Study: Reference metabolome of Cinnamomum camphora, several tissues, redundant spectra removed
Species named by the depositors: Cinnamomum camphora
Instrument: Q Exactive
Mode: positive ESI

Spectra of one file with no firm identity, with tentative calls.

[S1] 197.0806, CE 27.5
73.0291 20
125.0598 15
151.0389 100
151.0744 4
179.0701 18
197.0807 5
Tentatively beta-Hydroxypropiovanillone, COc1cc(C(=O)CCO)ccc1O (C10H12O4, [M+H]+).
Possible structures for C10H12O4 [M+H]+ (probability): beta-Hydroxypropiovanillone, COc1cc(C(=O)CCO)ccc1O, p=0.57; 3-hydroxy-1-(3-hydroxy-4-methoxyphenyl)propan-1-one, COc1ccc(C(=O)CCO)cc1O, p=0.03; none of these, p=0.40
Peak formulas, by exact mass: m/z 73.0291 C3H5O2+; m/z 125.0598 C7H9O2+; m/z 151.0389 C8H7O3+; m/z 179.0701 C10H11O3+; m/z 197.0807 precursor

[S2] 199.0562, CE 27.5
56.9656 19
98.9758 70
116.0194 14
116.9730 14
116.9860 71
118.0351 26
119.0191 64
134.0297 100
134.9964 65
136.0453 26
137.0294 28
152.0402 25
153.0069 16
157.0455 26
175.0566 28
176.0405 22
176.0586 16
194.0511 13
Mass differences fit C2H2O to 157.0455.

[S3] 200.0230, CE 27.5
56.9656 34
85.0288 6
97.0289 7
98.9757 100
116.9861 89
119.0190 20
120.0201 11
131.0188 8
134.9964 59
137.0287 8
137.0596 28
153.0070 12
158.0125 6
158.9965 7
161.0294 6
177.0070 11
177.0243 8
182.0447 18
Likely calcium adduct ion: CaC6H10NO4+.

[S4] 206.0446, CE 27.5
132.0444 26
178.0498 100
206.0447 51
[M+H]+ of C10H7NO4, probably xanthurenic acid, O=C(O)c1cc(O)c2cccc(O)c2n1.
Possible structures for C10H7NO4 [M+H]+ (probability): xanthurenic acid, O=C(O)c1cc(O)c2cccc(O)c2n1, p=0.72; 6-hydroxykynurenic acid, O=C(O)c1cc(=O)c2cc(O)ccc2[nH]1, p=0.04; none of these, p=0.24
Peak formulas, by exact mass: m/z 132.0444 C8H6NO+; m/z 178.0498 C9H8NO3+; m/z 206.0447 precursor

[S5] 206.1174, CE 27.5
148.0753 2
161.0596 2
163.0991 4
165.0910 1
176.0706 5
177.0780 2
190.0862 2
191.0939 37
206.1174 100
C12H16NO2+; most likely C12H15NO2 as [M+H]+. No structure assigned.
Possible structures for C12H15NO2 [M+H]+ (probability): Dehydrosalsolidine, COc1cc2c(cc1OC)C(C)=NCC2, p=0.05; 1-ethyl-7-methoxy-3,4-dihydroisoquinolin-6-ol, CCC1=NCCc2cc(O)c(OC)cc21, p=0.04; 8-methoxy-1,3-dimethyl-3,4-dihydroisoquinolin-6-ol, COc1cc(O)cc2c1C(C)=NC(C)C2, p=0.03; none of these, p=0.88
Peak formulas, by exact mass: m/z 148.0753 C9H10NO+; m/z 161.0596 C10H9O2+; m/z 165.0910 C10H13O2+; m/z 176.0706 C10H10NO2+; m/z 190.0862 C11H12NO2+; m/z 191.0939 C11H13NO2+•; m/z 206.1174 precursor

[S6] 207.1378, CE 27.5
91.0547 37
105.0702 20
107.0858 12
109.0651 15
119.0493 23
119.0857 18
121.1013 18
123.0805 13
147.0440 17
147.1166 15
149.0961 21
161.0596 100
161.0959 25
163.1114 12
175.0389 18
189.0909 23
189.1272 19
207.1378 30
Ion formula C13H19O2+; adduct and structure open.
Peak formulas, by exact mass: m/z 91.0547 C7H7+; m/z 105.0702 C8H9+; m/z 107.0858 C8H11+; m/z 109.0651 C7H9O+; m/z 119.0493 C8H7O+; m/z 119.0857 C9H11+; m/z 121.1013 C9H13+; m/z 123.0805 C8H11O+; m/z 147.1166 C11H15+; m/z 149.0961 C10H13O+; m/z 161.0959 C11H13O+; m/z 163.1114 C11H15O+; m/z 189.1272 C13H17O+; m/z 207.1378 precursor

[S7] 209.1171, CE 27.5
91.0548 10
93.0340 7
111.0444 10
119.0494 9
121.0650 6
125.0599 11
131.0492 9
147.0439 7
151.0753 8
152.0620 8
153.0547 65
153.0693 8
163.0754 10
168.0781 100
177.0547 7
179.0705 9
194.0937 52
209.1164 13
Ion formula C12H17O3+; adduct and structure open.
Peak formulas, by exact mass: m/z 91.0548 C7H7+; m/z 93.0340 C6H5O+; m/z 111.0444 C6H7O2+; m/z 119.0494 C8H7O+; m/z 121.0650 C8H9O+; m/z 125.0599 C7H9O2+; m/z 131.0492 C9H7O+; m/z 147.0439 C9H7O2+; m/z 151.0753 C9H11O2+; m/z 153.0547 C8H9O3+; m/z 163.0754 C10H11O2+; m/z 168.0781 C9H12O3+•; m/z 179.0705 C10H11O3+; m/z 194.0937 C11H14O3+•; m/z 209.1164 precursor

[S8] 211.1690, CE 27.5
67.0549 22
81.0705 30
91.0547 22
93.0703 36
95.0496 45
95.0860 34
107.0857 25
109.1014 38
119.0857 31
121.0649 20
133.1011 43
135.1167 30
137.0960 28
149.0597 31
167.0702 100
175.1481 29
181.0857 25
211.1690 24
C13H23O2+; most likely C13H22O2 as [M+H]+. No structure assigned.
Peak formulas, by exact mass: m/z 67.0549 C5H7+; m/z 81.0705 C6H9+; m/z 91.0547 C7H7+; m/z 93.0703 C7H9+; m/z 95.0496 C6H7O+; m/z 95.0860 C7H11+; m/z 107.0857 C8H11+; m/z 109.1014 C8H13+; m/z 133.1011 C10H13+; m/z 135.1167 C10H15+; m/z 137.0960 C9H13O+; m/z 175.1481 C13H19+; m/z 211.1690 precursor

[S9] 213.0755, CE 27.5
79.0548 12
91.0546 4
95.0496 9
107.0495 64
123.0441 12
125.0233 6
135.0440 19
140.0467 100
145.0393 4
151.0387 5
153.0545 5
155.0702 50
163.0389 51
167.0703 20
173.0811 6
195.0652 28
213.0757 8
[M+H]+ of C10H12O5, probably Danielone, COc1cc(C(=O)CO)cc(OC)c1O. Likely class: Organooxygen compounds.
Possible structures for C10H12O5 [M+H]+ (probability): Danielone, COc1cc(C(=O)CO)cc(OC)c1O, p=0.73; none of these, p=0.27
Peak formulas, by exact mass: m/z 79.0548 C6H7+; m/z 91.0546 C7H7+; m/z 95.0496 C6H7O+; m/z 107.0495 C7H7O+; m/z 123.0441 C7H7O2+; m/z 125.0233 C6H5O3+; m/z 135.0440 C8H7O2+ methylenedioxybenzyl or methoxybenzoyl; m/z 140.0467 C7H8O3+•; m/z 151.0387 C8H7O3+; m/z 153.0545 C8H9O3+ from *c1cc(OC)c(O)c(OC)c1; m/z 155.0702 C8H11O3+ from *c1cc(OC)c(O)c(OC)c1; m/z 163.0389 C9H7O3+; m/z 167.0703 C9H11O3+; m/z 195.0652 C10H11O4+; m/z 213.0757 precursor

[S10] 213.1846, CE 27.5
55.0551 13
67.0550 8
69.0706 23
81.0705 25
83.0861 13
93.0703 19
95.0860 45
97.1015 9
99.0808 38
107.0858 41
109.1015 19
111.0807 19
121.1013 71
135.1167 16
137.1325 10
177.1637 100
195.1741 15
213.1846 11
C13H25O2+; most likely C13H24O2 as [M+H]+. No structure assigned.
Peak formulas, by exact mass: m/z 55.0551 C4H7+; m/z 67.0550 C5H7+; m/z 69.0706 C5H9+; m/z 81.0705 C6H9+; m/z 83.0861 C6H11+; m/z 93.0703 C7H9+; m/z 95.0860 C7H11+; m/z 97.1015 C7H13+; m/z 99.0808 C6H11O+; m/z 107.0858 C8H11+; m/z 109.1015 C8H13+; m/z 111.0807 C7H11O+; m/z 135.1167 C10H15+; m/z 137.1325 C10H17+; m/z 177.1637 C13H21+; m/z 195.1741 C13H23O+; m/z 213.1846 precursor

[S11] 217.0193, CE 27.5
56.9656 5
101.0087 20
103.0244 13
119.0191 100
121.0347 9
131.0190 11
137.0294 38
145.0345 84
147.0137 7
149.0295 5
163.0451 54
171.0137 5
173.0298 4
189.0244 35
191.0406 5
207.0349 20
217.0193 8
Mass differences fit CO to 189.0244, C3H2O3 to 131.0190.

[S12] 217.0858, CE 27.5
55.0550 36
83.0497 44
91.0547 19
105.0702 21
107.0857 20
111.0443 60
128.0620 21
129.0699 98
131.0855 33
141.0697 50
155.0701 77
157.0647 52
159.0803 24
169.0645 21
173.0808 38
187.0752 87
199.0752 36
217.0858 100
Ion formula probably C13H13O3+. The call may need more than this one scan.
Peak formulas, by exact mass: m/z 55.0550 C4H7+; m/z 83.0497 C5H7O+; m/z 91.0547 C7H7+; m/z 105.0702 C8H9+; m/z 111.0443 C6H7O2+; m/z 128.0620 C10H8+•; m/z 129.0699 C10H9+; m/z 131.0855 C10H11+; m/z 141.0697 C11H9+; m/z 157.0647 C11H9O+; m/z 159.0803 C11H11O+; m/z 169.0645 C12H9O+; m/z 187.0752 C12H11O2+; m/z 199.0752 C13H11O2+; m/z 217.0858 precursor

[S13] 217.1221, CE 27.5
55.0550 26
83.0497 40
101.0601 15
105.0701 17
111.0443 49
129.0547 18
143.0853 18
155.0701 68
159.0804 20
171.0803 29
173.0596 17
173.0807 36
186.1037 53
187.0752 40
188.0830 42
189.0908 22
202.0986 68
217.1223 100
Ion formula C14H17O2+; adduct and structure open.
Peak formulas, by exact mass: m/z 55.0550 C4H7+; m/z 83.0497 C5H7O+; m/z 101.0601 C5H9O2+; m/z 105.0701 C8H9+; m/z 111.0443 C6H7O2+; m/z 143.0853 C11H11+; m/z 159.0804 C11H11O+; m/z 171.0803 C12H11O+; m/z 173.0596 C11H9O2+; m/z 186.1037 C13H14O+•; m/z 187.0752 C12H11O2+; m/z 188.0830 C12H12O2+•; m/z 189.0908 C12H13O2+; m/z 202.0986 C13H14O2+•; m/z 217.1223 precursor

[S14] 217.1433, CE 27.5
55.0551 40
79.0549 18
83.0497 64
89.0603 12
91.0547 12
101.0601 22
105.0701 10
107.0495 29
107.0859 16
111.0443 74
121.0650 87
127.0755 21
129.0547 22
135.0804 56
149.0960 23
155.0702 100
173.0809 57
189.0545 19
C11H21O4+; most likely C11H20O4 as [M+H]+. No structure assigned.
Peak formulas, by exact mass: m/z 55.0551 C4H7+; m/z 79.0549 C6H7+; m/z 83.0497 C5H7O+; m/z 89.0603 C4H9O2+; m/z 91.0547 C7H7+; m/z 101.0601 C5H9O2+; m/z 105.0701 C8H9+; m/z 107.0495 C7H7O+; m/z 107.0859 C8H11+; m/z 111.0443 C6H7O2+; m/z 121.0650 C8H9O+; m/z 127.0755 C7H11O2+; m/z 129.0547 C6H9O3+; m/z 135.0804 C9H11O+; m/z 149.0960 C10H13O+; m/z 155.0702 C8H11O3+; m/z 173.0809 C8H13O4+

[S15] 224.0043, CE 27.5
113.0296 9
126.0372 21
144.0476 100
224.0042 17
Ranked ion formulas (unconfirmed): C6H10NO4S2+, score 0.87. If right, neutral C6H9NO4S2, [M+H]+. If C6H10NO4S2+: fragment formulas: 144.0476 C6H10NOS+, 126.0372 C6H8NS+. Mass differences fit SO3 to 144.0476.

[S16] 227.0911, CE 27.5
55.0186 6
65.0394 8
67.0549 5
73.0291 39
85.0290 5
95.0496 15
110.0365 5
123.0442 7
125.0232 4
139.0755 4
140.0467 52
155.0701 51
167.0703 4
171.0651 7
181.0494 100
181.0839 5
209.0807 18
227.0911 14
Tentatively COc1cc(C(=O)CCO)cc(OC)c1O (C11H14O5, [M+H]+).
Possible structures for C11H14O5 [M+H]+ (probability): COc1cc(C(=O)CCO)cc(OC)c1O, p=0.67; none of these, p=0.33
Peak formulas, by exact mass: m/z 55.0186 C3H3O+; m/z 65.0394 C5H5+; m/z 67.0549 C5H7+; m/z 73.0291 C3H5O2+; m/z 85.0290 C4H5O2+; m/z 95.0496 C6H7O+; m/z 123.0442 C7H7O2+; m/z 125.0232 C6H5O3+; m/z 139.0755 C8H11O2+; m/z 140.0467 C7H8O3+•; m/z 155.0701 C8H11O3+; m/z 167.0703 C9H11O3+; m/z 171.0651 C8H11O4+; m/z 181.0494 C9H9O4+; m/z 209.0807 C11H13O4+; m/z 227.0911 precursor

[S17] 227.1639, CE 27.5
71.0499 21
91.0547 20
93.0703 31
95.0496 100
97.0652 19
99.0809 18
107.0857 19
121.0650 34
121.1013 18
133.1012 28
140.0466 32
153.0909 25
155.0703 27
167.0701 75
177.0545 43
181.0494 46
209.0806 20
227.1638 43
C13H23O3+; most likely C13H22O3 as [M+H]+. No structure assigned.
Peak formulas, by exact mass: m/z 71.0499 C4H7O+; m/z 91.0547 C7H7+; m/z 93.0703 C7H9+; m/z 95.0496 C6H7O+; m/z 97.0652 C6H9O+; m/z 99.0809 C6H11O+; m/z 107.0857 C8H11+; m/z 121.0650 C8H9O+; m/z 121.1013 C9H13+; m/z 133.1012 C10H13+; m/z 153.0909 C9H13O2+; m/z 155.0703 C8H11O3+; m/z 227.1638 precursor

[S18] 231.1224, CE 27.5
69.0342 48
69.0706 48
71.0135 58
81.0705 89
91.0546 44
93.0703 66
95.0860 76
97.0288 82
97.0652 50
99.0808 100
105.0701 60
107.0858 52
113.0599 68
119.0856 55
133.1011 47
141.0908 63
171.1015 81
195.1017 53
Ion formula probably C11H19O5+.
Peak formulas, by exact mass: m/z 69.0342 C4H5O+; m/z 69.0706 C5H9+; m/z 71.0135 C3H3O2+; m/z 81.0705 C6H9+; m/z 91.0546 C7H7+; m/z 93.0703 C7H9+; m/z 95.0860 C7H11+; m/z 97.0288 C5H5O2+; m/z 97.0652 C6H9O+; m/z 99.0808 C6H11O+; m/z 105.0701 C8H9+; m/z 107.0858 C8H11+; m/z 113.0599 C6H9O2+; m/z 119.0856 C9H11+; m/z 133.1011 C10H13+; m/z 141.0908 C8H13O2+; m/z 171.1015 C9H15O3+; m/z 195.1017 C11H15O3+

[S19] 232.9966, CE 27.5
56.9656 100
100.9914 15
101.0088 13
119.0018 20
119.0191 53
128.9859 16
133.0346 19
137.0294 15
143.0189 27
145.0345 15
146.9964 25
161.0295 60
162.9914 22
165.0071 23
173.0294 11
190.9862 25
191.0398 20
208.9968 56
Mass differences fit C2H2O to 190.9862, C3H2O3 to 146.9964, C6H8O6 to 56.9656.

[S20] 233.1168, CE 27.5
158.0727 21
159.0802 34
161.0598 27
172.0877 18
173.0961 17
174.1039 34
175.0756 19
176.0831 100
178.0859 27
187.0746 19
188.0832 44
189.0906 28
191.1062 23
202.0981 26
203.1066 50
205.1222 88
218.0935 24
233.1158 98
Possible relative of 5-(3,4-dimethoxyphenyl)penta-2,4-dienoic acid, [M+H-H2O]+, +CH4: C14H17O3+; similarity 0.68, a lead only. Ranked ion formulas (unconfirmed): C14H17O3+, score 0.87. If C14H17O3+: assigned ions: 205.1222 C13H17O2+, 203.1066 C13H15O2+, 191.1062 C12H15O2+, 189.0906 C12H13O2+, 187.0746 C12H11O2+, 175.0756 C11H11O2+, 173.0961 C12H13O+, 161.0598 C10H9O2+, 159.0802 C11H11O+. Mass differences fit CO to 205.1222, CH2O to 203.1066, C2H2O to 191.1062, C2H6O to 187.0746.

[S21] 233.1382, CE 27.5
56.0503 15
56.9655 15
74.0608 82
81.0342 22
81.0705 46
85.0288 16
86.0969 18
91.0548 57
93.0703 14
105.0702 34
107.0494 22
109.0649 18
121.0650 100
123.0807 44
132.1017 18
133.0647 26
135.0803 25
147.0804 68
Small ions: 93.0703 C7H9+, 91.0548 C7H7+, 86.0969 C5H12N+, 85.0288 C4H5O2+, 81.0705 C6H9+. Commonly read as 91.0548 (benzyl or tropylium), 86.0969 (leucine or isoleucine immonium), though other structures fit.

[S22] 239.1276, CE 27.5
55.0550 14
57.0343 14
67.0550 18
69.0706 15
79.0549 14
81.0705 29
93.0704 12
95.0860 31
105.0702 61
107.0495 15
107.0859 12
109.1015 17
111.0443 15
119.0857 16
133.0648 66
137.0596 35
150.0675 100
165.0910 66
[M+H]+ of C13H18O4; a weak lead is 2-[2-methoxy-4-[(E)-prop-1-enyl]phenoxy]propane-1,3-diol, CC=Cc1ccc(OC(CO)CO)c(OC)c1 or something close to it. Likely class: Phenol ethers.
Possible structures for C13H18O4 [M+H]+ (probability): 2-[2-methoxy-4-[(E)-prop-1-enyl]phenoxy]propane-1,3-diol, CC=Cc1ccc(OC(CO)CO)c(OC)c1, p=0.40; 3-[2-methoxy-4-[(E)-prop-1-enyl]phenoxy]propane-1,2-diol, CC=Cc1ccc(OCC(O)CO)c(OC)c1, p=0.06; none of these, p=0.54
Peak formulas, by exact mass: m/z 55.0550 C4H7+; m/z 57.0343 C3H5O+; m/z 67.0550 C5H7+; m/z 69.0706 C5H9+; m/z 79.0549 C6H7+; m/z 81.0705 C6H9+; m/z 93.0704 C7H9+; m/z 95.0860 C7H11+; m/z 105.0702 C8H9+; m/z 107.0495 C7H7O+; m/z 107.0859 C8H11+; m/z 109.1015 C8H13+; m/z 111.0443 C6H7O2+; m/z 119.0857 C9H11+; m/z 133.0648 C9H9O+; m/z 137.0596 C8H9O2+; m/z 150.0675 C9H10O2+•; m/z 165.0910 C10H13O2+

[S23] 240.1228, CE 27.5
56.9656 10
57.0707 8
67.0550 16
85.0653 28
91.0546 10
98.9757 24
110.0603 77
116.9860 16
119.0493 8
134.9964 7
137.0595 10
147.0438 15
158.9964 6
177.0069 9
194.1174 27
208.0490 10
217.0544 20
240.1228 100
C12H18NO4+; most likely C12H17NO4 as [M+H]+. No structure assigned.
Peak formulas, by exact mass: m/z 57.0707 C4H9+; m/z 67.0550 C5H7+; m/z 85.0653 C5H9O+; m/z 91.0546 C7H7+; m/z 110.0603 C6H8NO+; m/z 119.0493 C8H7O+; m/z 137.0595 C8H9O2+; m/z 147.0438 C9H7O2+; m/z 194.1174 C11H16NO2+; m/z 240.1228 precursor

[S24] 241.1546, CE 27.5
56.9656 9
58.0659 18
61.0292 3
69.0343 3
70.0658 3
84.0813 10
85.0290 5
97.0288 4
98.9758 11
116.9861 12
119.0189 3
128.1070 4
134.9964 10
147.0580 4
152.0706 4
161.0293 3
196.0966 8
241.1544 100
Ion formula probably C12H21N2O3+. The call may need more than this one scan.
Peak formulas, by exact mass: m/z 58.0659 C3H8N+; m/z 61.0292 C2H5O2+; m/z 69.0343 C4H5O+; m/z 70.0658 C4H8N+; m/z 84.0813 C5H10N+; m/z 85.0290 C4H5O2+; m/z 97.0288 C5H5O2+; m/z 128.1070 C7H14NO+; m/z 152.0706 C8H10NO2+; m/z 196.0966 C10H14NO3+; m/z 241.1544 precursor

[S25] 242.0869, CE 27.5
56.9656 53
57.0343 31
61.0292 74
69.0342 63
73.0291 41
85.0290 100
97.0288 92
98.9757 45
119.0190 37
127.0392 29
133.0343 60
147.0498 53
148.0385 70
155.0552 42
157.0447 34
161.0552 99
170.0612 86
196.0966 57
Small ions: 97.0288 C5H5O2+, 85.0290 C4H5O2+.
